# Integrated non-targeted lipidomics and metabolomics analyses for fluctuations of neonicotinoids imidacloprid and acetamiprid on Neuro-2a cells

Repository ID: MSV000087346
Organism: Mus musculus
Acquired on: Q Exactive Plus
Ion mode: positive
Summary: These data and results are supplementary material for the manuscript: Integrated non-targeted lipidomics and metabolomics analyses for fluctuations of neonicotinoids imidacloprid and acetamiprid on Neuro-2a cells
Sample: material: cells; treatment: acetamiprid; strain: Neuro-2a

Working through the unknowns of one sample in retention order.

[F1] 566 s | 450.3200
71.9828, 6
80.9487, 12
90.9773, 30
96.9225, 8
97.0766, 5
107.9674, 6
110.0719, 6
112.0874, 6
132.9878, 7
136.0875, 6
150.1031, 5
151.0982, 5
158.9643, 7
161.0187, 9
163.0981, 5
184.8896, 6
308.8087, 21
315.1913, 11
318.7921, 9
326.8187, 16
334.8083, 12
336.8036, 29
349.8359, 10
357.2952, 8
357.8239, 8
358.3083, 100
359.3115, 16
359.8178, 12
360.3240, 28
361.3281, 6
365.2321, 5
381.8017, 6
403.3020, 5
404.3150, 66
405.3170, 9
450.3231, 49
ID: Losses from the precursor: CH2O2 to 404.3150. By mass alone: 150.1031 C8H12N3+, 136.0875 C7H10N3+.

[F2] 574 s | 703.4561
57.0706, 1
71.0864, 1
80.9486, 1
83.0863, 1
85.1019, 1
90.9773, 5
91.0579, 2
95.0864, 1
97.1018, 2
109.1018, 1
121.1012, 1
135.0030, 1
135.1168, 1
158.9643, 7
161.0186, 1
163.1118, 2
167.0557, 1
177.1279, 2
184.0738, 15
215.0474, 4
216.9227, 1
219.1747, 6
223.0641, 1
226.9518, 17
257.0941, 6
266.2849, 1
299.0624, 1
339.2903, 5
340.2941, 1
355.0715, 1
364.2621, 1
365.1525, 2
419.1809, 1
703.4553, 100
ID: By mass alone: 121.1012 C9H13+, 97.1018 C7H13+, 95.0864 C7H11+, 83.0863 C6H11+, 57.0706 C4H9+.

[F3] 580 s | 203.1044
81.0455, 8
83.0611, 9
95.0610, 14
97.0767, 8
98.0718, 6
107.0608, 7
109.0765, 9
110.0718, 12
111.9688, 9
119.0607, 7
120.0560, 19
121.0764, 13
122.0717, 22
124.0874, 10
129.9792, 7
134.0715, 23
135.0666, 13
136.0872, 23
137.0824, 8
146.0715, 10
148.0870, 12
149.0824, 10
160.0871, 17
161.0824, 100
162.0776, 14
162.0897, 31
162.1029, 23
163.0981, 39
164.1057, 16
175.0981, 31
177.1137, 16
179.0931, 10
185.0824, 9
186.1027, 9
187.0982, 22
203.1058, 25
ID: By mass alone: 162.1029 C9H12N3+, 160.0871 C9H10N3+, 148.0870 C8H10N3+, 146.0715 C8H8N3+, 136.0872 C7H10N3+, 134.0715 C7H8N3+, 124.0874 C6H10N3+, 122.0717 C6H8N3+, 120.0560 C6H6N3+, 109.0765 C6H9N2+, 97.0767 C5H9N2+, 95.0610 C5H7N2+, 83.0611 C4H7N2+, 81.0455 C4H5N2+.
